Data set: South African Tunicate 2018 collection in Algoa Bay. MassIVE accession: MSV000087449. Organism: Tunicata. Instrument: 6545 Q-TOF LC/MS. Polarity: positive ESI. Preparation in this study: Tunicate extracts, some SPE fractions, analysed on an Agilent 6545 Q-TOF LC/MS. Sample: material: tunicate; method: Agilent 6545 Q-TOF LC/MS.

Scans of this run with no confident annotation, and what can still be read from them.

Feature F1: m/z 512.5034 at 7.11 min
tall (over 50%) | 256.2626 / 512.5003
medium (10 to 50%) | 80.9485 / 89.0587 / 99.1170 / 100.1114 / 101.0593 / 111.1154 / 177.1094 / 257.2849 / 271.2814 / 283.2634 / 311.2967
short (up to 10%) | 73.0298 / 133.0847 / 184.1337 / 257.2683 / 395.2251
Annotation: Tentative composition C32H66NO3+.
Peak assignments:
512.5003 precursor
283.2634 C18H35O2+
257.2849 C17H37O+
256.2626 C16H34NO+
184.1337 C10H18NO2+
101.0593 C5H9O2+
100.1114 C6H14N+
99.1170 C7H15+

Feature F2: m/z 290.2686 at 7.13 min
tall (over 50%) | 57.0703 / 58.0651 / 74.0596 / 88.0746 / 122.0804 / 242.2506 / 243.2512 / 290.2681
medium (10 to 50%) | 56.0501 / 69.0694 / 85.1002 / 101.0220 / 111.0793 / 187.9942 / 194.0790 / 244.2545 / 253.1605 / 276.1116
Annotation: Tentative composition C16H36NO3+.
Peak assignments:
290.2681 precursor
122.0804 C4H12NO3+
85.1002 C6H13+
74.0596 C3H8NO+
69.0694 C5H9+
58.0651 C3H8N+
57.0703 C4H9+
56.0501 C3H6N+
Candidates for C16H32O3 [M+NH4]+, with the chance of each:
24% 16-hydroxypalmitic acid, O=C(O)CCCCCCCCCCCCCCCO
6% hydroxyhexadecanoate, CCCCCCCCCCCCCCC(O)C(=O)O
70% something else

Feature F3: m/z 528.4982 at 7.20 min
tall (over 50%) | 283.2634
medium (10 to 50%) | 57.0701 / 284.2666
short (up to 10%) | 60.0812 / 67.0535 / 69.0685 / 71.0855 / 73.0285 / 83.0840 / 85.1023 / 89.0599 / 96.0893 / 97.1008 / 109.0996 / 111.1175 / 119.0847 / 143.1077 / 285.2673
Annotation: Tentative composition C32H66NO4+. This scan alone may not settle the call.
Peak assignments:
283.2634 C18H35O2+
119.0847 C9H11+
73.0285 C3H5O2+
71.0855 C5H11+
57.0701 C4H9+

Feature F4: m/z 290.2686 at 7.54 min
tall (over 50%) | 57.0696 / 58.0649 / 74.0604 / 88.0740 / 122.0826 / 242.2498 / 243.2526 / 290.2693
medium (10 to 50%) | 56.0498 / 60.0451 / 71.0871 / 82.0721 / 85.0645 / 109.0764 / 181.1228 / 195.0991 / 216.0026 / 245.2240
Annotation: Ion formula C16H36NO3+; adduct and structure open. This scan alone may not settle the call.

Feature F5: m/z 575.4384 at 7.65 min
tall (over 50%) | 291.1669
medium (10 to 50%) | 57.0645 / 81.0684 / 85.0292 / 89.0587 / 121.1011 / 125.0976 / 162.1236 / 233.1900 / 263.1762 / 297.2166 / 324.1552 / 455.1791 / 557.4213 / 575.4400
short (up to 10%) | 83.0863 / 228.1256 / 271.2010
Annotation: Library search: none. No confident formula. By mass alone: 162.1236 C6H16N3O2+, 121.1011 C9H13+, 85.0292 C4H5O2+, 83.0863 C6H11+.

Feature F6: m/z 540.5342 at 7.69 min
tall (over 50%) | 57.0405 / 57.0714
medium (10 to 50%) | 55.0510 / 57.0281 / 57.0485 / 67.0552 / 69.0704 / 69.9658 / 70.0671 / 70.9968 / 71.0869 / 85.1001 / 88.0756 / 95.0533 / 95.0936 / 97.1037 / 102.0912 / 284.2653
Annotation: Tentative composition C34H70NO3+. Some main peaks are unassigned, so the spectrum may be mixed.

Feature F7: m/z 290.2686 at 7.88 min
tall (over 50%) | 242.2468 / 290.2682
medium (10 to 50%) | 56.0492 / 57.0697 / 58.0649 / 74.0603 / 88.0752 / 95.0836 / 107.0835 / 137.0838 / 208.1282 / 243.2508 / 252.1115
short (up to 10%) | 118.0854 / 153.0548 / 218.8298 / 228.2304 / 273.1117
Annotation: Tentative composition C16H36NO3+.
Peak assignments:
290.2682 precursor
242.2468 C15H32NO+
118.0854 C5H12NO2+
88.0752 C4H10NO+
74.0603 C3H8NO+
58.0649 C3H8N+
57.0697 C4H9+
56.0492 C3H6N+

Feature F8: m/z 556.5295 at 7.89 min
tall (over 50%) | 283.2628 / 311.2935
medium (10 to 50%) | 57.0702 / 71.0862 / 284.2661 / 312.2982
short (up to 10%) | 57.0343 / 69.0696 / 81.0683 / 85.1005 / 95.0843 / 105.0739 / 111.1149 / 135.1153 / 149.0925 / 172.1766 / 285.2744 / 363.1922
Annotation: Tentative composition C34H70NO4+.
Peak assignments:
311.2935 C20H39O2+
283.2628 C18H35O2+
85.1005 C6H13+
71.0862 C5H11+
69.0696 C5H9+
57.0702 C4H9+

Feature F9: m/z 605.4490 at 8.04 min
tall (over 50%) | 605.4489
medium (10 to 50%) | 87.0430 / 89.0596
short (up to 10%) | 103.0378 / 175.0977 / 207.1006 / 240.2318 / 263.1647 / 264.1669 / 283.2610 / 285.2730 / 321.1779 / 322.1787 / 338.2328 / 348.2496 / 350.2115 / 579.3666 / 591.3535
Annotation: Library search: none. No confident formula. By mass alone: 89.0596 C4H9O2+.

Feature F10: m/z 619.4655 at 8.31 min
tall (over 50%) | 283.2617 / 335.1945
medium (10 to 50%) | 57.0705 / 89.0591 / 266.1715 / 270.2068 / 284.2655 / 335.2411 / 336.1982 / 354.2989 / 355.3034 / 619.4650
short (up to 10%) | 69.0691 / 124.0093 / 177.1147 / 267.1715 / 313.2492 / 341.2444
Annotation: Likely formula C34H64N2O6 ([M+Na]+, ion C34H64N2NaO6+).
Peak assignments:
619.4650 precursor
335.2411 C17H35O6+
283.2617 C18H35O2+
270.2068 C15H28NO3+
266.1715 C13H25NNaO3+
69.0691 C5H9+
57.0705 C4H9+

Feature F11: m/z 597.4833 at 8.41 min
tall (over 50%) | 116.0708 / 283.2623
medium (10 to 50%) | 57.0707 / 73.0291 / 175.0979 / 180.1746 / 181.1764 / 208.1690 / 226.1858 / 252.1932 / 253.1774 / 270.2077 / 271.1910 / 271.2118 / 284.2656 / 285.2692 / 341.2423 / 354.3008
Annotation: Likely formula C34H64N2O6 ([M+H]+, ion C34H65N2O6+). This ion alone may not settle the call.
Peak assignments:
354.3008 C21H40NO3+
341.2423 C18H33N2O4+
283.2623 C18H35O2+
271.1910 C15H27O4+
270.2077 C15H28NO3+
208.1690 C13H22NO+
180.1746 C12H22N+
116.0708 C5H10NO2+
73.0291 C3H5O2+
57.0707 C4H9+

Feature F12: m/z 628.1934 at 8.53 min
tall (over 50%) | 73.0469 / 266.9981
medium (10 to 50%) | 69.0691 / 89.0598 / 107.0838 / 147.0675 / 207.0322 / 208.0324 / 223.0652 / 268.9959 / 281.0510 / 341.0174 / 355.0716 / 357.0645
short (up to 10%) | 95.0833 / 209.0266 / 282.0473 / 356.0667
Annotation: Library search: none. No confident formula. By mass alone: 89.0598 C4H9O2+, 69.0691 C5H9+.

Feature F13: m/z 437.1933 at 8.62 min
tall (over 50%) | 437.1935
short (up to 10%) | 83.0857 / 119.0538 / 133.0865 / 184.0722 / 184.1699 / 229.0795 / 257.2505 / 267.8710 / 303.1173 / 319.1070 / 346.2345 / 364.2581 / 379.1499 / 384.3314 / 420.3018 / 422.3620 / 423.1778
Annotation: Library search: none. No confident formula. By mass alone: 133.0865 C6H13O3+, 83.0857 C6H11+.

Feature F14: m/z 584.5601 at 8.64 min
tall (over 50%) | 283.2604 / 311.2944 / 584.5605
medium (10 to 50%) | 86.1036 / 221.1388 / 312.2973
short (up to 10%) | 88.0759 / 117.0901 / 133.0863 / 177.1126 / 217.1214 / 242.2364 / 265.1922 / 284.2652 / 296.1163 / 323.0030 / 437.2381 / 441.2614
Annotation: Tentative composition C36H74NO4+.

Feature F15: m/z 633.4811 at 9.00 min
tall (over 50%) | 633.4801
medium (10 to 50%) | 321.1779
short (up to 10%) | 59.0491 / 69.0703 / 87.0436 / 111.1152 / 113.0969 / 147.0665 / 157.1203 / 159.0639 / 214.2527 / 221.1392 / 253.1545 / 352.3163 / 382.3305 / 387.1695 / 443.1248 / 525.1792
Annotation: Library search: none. No confident formula. By mass alone: 113.0969 C7H13O+, 87.0436 C4H7O2+, 69.0703 C5H9+, 59.0491 C3H7O+.

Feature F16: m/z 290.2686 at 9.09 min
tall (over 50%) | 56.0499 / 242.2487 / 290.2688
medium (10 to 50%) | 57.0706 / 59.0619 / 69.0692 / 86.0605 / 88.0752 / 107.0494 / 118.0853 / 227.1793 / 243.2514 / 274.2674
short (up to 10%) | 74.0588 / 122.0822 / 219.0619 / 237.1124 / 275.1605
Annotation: Tentative composition C16H36NO3+.
Peak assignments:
290.2688 precursor
242.2487 C15H32NO+
118.0853 C5H12NO2+
88.0752 C4H10NO+
86.0605 C4H8NO+
69.0692 C5H9+
57.0706 C4H9+
56.0499 C3H6N+

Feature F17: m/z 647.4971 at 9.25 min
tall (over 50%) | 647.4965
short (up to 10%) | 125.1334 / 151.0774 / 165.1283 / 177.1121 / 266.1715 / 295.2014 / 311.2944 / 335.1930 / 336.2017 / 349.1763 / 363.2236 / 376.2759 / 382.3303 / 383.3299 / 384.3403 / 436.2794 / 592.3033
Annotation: Likely formula C36H68N2O6 ([M+Na]+, ion C36H68N2NaO6+). This scan alone may not settle the call.
Peak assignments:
647.4965 precursor
383.3299 C25H44NaO+
363.2236 C18H32N2NaO4+
335.1930 C16H28N2NaO4+
311.2944 C20H39O2+
266.1715 C13H25NNaO3+

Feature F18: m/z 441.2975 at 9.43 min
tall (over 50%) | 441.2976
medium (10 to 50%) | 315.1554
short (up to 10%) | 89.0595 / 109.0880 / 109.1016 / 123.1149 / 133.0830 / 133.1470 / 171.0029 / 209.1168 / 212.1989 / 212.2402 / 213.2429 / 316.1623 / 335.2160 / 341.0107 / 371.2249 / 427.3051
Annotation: [M+Na]+ of C26H42O4; a weak lead is Diisononyl phthalate, CC(C)CCCCCCOC(=O)c1ccccc1C(=O)OCCCCCCC(C)C or something close to it.

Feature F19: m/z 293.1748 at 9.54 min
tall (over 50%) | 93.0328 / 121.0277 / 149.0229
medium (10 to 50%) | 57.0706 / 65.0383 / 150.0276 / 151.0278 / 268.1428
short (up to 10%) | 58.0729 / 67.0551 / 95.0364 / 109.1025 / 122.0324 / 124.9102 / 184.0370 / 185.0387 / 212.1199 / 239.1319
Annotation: [M+H]+ of C17H24O4; a weak lead is 2-nonoxycarbonylbenzoic acid, CCCCCCCCCOC(=O)c1ccccc1C(=O)O or something close to it.
Peak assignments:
149.0229 C8H5O3+
121.0277 C7H5O2+
93.0328 C6H5O+
67.0551 C5H7+
65.0383 C5H5+
57.0706 C4H9+
Candidates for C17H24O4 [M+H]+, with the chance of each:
12% monoisononyl phthalate, CC(C)CCCCCCOC(=O)c1ccccc1C(=O)O
8% 2-nonoxycarbonylbenzoic acid, CCCCCCCCCOC(=O)c1ccccc1C(=O)O
80% something else

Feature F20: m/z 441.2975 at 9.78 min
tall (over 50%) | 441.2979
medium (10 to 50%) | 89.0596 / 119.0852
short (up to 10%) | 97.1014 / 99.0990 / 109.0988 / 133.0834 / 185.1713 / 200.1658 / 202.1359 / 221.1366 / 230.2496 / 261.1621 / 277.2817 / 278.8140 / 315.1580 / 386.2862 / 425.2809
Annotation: Tentative composition C26H42NaO4+. This scan alone may not settle the call.

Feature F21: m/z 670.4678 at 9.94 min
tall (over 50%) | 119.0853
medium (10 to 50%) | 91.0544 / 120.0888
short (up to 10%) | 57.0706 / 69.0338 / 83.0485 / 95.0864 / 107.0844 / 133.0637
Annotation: Tentative composition C40H64NO7+. This scan alone may not settle the call.
Peak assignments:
119.0853 C9H11+
91.0544 C7H7+
57.0706 C4H9+

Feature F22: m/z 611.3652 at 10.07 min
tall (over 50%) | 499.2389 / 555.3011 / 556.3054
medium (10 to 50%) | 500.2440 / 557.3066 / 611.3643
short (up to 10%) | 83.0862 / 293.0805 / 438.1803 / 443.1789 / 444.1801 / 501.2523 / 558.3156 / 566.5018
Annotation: Likely formula C40H51O3P ([M+H]+, ion C40H52O3P+). Class: Benzene and substituted derivatives. This scan alone may not settle the call.
Peak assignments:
611.3643 precursor
555.3011 C36H44O3P+
501.2523 C32H38O3P+
499.2389 C32H36O3P+
443.1789 C28H28O3P+

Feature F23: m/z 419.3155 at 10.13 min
tall (over 50%) | 57.0704 / 71.0859 / 149.0232
medium (10 to 50%) | 72.0895 / 85.1009 / 150.0258
short (up to 10%) | 93.0312 / 128.1529 / 318.0724
Annotation: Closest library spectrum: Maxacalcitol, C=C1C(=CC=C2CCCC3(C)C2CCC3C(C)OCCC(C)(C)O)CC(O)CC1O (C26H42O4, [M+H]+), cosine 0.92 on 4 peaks; too weak to name it. Formula candidates: C26H43O4+ 0.87. If right, neutral C26H42O4, [M+H]+. Under C26H43O4+: assigned ions: 149.0232 C8H5O3+, 85.1009 C6H13+, 71.0859 C5H11+, 57.0704 C4H9+.

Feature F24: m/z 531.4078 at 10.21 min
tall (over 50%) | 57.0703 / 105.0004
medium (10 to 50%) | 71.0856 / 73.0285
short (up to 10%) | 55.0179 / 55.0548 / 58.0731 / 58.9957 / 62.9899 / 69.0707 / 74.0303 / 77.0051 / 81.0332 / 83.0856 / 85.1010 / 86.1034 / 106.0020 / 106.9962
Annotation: Likely CCCCCCCCCCCCOC(=O)CCSCCC(=O)OCCCCCCC(O)CCCCC or a close isomer (C30H58O5S, [M+H]+).
Peak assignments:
105.0004 C3H5O2S+
85.1010 C6H13+
83.0856 C6H11+
77.0051 C2H5OS+
73.0285 C3H5O2+
71.0856 C5H11+
57.0703 C4H9+
55.0548 C4H7+
55.0179 C3H3O+
Candidates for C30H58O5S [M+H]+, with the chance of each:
30% Didodecyl 3,3'-sulphinylbispropionate, CCCCCCCCCCCCOC(=O)CC[S+]([O-])CCC(=O)OCCCCCCCCCCCC
5% CCCCCCCCCCCCOC(=O)CCSCCC(=O)OCCCCCCC(O)CCCCC
4% CCCCCCCCCCCCOC(=O)CCSCC(O)C(=O)OCCCCCCCCCCCC
3% CC(C)CCCCCCCCCOC(=O)CC[S+]([O-])CCC(=O)OCCCCCCCCCC(C)C (in silico)
3% CCCCCCCCCCCCOC(=O)CCSCCC(=O)OCCCCCCCCCCCCO (in silico)
55% something else

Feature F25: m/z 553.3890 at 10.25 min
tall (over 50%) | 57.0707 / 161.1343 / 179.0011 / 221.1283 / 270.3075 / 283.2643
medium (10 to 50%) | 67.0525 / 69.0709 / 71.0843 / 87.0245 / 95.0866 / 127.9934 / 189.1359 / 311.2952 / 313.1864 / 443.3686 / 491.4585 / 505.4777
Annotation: Ion formula C30H58NaO5S+; adduct and structure open. This ion alone may not settle the call.
